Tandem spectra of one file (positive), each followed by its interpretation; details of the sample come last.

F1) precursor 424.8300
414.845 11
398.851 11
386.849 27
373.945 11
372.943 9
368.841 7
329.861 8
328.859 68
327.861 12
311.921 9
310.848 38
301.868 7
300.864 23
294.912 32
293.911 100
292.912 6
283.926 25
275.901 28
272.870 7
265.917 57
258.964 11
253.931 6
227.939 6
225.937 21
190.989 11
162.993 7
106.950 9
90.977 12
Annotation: Likely inorganic or metal-containing ion. Estimated probability 0.65. RT 0.2 min.

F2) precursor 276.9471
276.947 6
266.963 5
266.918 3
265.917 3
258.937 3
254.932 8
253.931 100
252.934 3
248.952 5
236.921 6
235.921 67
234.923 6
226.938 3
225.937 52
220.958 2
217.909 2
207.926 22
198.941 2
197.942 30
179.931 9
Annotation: Likely inorganic or metal-containing ion. Estimated probability 0.80. RT 0.2 min.

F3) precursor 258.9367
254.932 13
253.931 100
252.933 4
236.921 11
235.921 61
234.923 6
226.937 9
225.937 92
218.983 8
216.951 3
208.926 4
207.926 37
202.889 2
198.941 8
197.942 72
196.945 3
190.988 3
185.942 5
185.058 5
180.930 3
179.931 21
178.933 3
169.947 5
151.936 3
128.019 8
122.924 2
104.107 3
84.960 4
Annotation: Likely inorganic or metal-containing ion. Estimated probability 0.80. RT 0.2 min.

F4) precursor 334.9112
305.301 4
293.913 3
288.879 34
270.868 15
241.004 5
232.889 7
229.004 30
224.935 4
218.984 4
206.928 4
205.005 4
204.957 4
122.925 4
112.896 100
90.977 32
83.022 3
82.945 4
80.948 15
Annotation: Likely inorganic or metal-containing ion. Estimated probability 0.65. RT 0.2 min.

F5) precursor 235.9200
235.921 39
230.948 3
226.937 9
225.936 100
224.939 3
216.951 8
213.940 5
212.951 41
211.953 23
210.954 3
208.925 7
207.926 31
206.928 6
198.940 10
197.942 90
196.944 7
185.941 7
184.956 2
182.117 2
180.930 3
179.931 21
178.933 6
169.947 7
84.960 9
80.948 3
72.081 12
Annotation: Likely inorganic or metal-containing ion. Estimated probability 0.65. RT 0.2 min.

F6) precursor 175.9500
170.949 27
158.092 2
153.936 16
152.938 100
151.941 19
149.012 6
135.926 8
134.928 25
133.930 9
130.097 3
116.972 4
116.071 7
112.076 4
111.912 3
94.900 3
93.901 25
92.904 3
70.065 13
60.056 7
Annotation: Likely inorganic or metal-containing ion. Estimated probability 0.80. RT 0.3 min.

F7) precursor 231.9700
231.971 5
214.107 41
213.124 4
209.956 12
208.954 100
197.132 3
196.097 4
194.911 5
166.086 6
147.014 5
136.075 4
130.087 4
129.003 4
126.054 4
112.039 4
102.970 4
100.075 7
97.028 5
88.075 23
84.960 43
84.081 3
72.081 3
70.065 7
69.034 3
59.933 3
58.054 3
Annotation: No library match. No formula scored well. RT 0.3 min.

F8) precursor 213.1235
213.123 38 = C10H17N2O3+ precursor
141.000 4
116.070 28 = C5H10NO2+
88.076 4 = C4H10NO+
71.069 2
70.065 100 = C4H8N+
Annotation: [M+H]+ of C10H16N2O3; probably Pro-Pro, O=C(O)C1CCCN1C(=O)C1CCCN1 or a near isomer. Estimated probability 0.74. RT 0.3 min.
Candidates for C10H16N2O3 [M+H]+, with the chance of each: Pro-Pro, O=C(O)C1CCCN1C(=O)C1CCCN1, p=74% | none of these, p=26%

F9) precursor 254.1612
254.161 93 = C11H20N5O2+ precursor
237.135 5 = C11H17N4O2+
196.116 5
195.112 100 = C10H15N2O2+
194.128 13 = C10H16N3O+
167.118 7 = C9H15N2O+
125.071 3
Annotation: [M+H]+ of C11H19N5O2; a weak lead is Verpacamide A, NC(N)=NCCCC1NC(=O)C2CCCN2C1=O or something close to it. Estimated probability 0.60. RT 0.4 min.
Candidates for C11H19N5O2 [M+H]+, with the chance of each: Verpacamide A, NC(N)=NCCCC1NC(=O)C2CCCN2C1=O, p=60% | none of these, p=40%

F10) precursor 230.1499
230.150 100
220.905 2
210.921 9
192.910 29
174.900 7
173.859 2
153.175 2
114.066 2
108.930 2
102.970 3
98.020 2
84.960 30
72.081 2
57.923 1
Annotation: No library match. No formula scored well. By mass alone: 114.066 C4H8N3O+, 72.081 C4H10N+. RT 1.2 min.

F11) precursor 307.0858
307.085 100 = C13H15N4O3S+ precursor
241.107 10 = C13H13N4O+
204.044 38 = C6H10N3O3S+
184.006 25 = C7H6NO3S+ (piece *S(=O)(=O)c1ccc(NC=O)cc1)
148.050 5 = C7H6N3O+
138.054 2 = C7H8NO2+
136.039 7 = C7H6NO2+
124.087 32 = C6H10N3+ (piece *Nc1nc(C)cc(C)n1)
123.079 11
122.071 2 = C6H8N3+ (piece *Nc1nc(C)cc(C)n1)
120.044 7 = C7H6NO+ (piece *c1ccc(NC=O)cc1)
108.044 2 = C6H6NO+
95.060 2 = C5H7N2+
93.033 6 = C6H5O+
65.039 2 = C5H5+
Annotation: [M+H]+ of C13H14N4O3S, probably Cc1cc(C)nc(NS(=O)(=O)c2ccc(NC=O)cc2)n1. Class: Benzene and substituted derivatives. Estimated probability 0.73. RT 2.1 min.
Candidates for C13H14N4O3S [M+H]+, with the chance of each: Cc1cc(C)nc(NS(=O)(=O)c2ccc(NC=O)cc2)n1, p=73% | none of these, p=27%

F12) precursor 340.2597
340.259 84 = C18H34N3O3+ precursor
323.252 11
322.248 100 = C18H32N3O2+
227.175 31 = C12H23N2O2+
226.192 4
209.165 60 = C12H21N2O+
114.091 29 = C6H12NO+
113.107 12 = C6H13N2+
100.921 4
96.081 29 = C6H10N+
89.060 3
80.948 3
69.070 3
65.073 3
55.064 3
Annotation: [M+H]+ of C18H33N3O3, probably O=C1CCCCCNC(=O)CCCCCNC(=O)CCCCCN1. Estimated probability 0.75. RT 2.1 min.
Candidates for C18H33N3O3 [M+H]+, with the chance of each: O=C1CCCCCNC(=O)CCCCCNC(=O)CCCCCN1, p=75% | none of these, p=25%

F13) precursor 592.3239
592.324 2 = C26H52NNaO10P+ precursor
541.401 2
533.247 22 = C23H43NaO10P+
470.531 2
409.255 19 = C21H38NaO6+
385.950 2
343.678 2
243.012 2
146.981 3
111.089 2
109.101 3
104.107 100 = C5H14NO+
86.096 23 = C5H12N+
70.065 3
Annotation: Best ion formula, uncertain: C26H52NNaO10P+. Estimated probability 0.69. RT 2.4 min.

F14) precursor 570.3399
452.242 3
412.207 5 = C17H35NO8P+
184.073 100 = C5H15NO4P+
124.999 3
104.107 84 = C5H14NO+
86.097 18 = C5H12N+
Annotation: Tentatively the lipid LPC 18:1;O3 (C26H52NO10P, [M+H]+). Estimated probability 0.95. RT 2.4 min.

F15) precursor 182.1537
182.154 100 = C11H20NO+ precursor
176.980 16
155.974 4
140.107 3 = C8H14NO+
140.082 2
131.974 3
126.902 2
126.091 16 = C7H12NO+
123.080 4 = C8H11O+
122.096 5 = C8H12N+
113.963 9
110.954 2
107.086 3 = C8H11+
102.948 2
100.112 4 = C6H14N+
95.049 2 = C6H7O+
79.115 2
72.937 2
72.081 15 = C4H10N+
67.090 2
57.070 3 = C4H9+
53.063 2
Annotation: Best ion formula, uncertain: C11H20NO+. Estimated probability 0.83. RT 2.4 min.

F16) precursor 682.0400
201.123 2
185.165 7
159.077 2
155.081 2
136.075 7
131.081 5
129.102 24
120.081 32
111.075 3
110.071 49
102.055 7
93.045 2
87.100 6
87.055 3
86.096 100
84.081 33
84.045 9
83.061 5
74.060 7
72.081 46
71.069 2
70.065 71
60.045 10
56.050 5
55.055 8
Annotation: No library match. No formula scored well. By mass alone: 136.075 C8H10NO+, 131.081 C5H11N2O2+, 129.102 C6H13N2O+, 120.081 C8H10N+, 110.071 C5H8N3+, 102.055 C4H8NO2+, 86.096 C5H12N+, 84.081 C5H10N+, 84.045 C4H6NO+, 74.060 C3H8NO+, 72.081 C4H10N+, 70.065 C4H8N+, 60.045 C2H6NO+, 55.055 C4H7+. RT 2.4 min.

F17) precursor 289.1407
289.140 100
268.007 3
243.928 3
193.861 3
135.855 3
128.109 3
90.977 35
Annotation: Composition C12H26KO5+; not identified further. This ion alone may not settle the call. RT 2.4 min.

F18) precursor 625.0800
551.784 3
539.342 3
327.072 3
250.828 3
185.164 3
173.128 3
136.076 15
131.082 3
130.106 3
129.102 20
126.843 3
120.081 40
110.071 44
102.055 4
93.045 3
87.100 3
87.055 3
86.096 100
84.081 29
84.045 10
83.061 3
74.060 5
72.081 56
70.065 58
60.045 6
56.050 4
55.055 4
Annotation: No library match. No formula scored well. By mass alone: 136.076 C8H10NO+, 129.102 C6H13N2O+, 120.081 C8H10N+, 110.071 C5H8N3+, 86.096 C5H12N+, 84.081 C5H10N+, 84.045 C4H6NO+, 72.081 C4H10N+, 70.065 C4H8N+, 60.045 C2H6NO+. RT 2.5 min.

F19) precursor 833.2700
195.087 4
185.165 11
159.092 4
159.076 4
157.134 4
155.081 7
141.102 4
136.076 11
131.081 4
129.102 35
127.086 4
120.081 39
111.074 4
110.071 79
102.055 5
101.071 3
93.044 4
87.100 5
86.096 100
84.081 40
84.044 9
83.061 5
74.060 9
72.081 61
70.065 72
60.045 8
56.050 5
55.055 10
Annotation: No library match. No formula scored well. By mass alone: 136.076 C8H10NO+, 129.102 C6H13N2O+, 120.081 C8H10N+, 110.071 C5H8N3+, 86.096 C5H12N+, 84.081 C5H10N+, 84.044 C4H6NO+, 74.060 C3H8NO+, 72.081 C4H10N+, 70.065 C4H8N+, 60.045 C2H6NO+, 55.055 C4H7+. RT 2.5 min.

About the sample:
Instrument: Q Exactive
Run type: blank
Dataset: ABX 3D Mouse Plates 22-28
MassIVE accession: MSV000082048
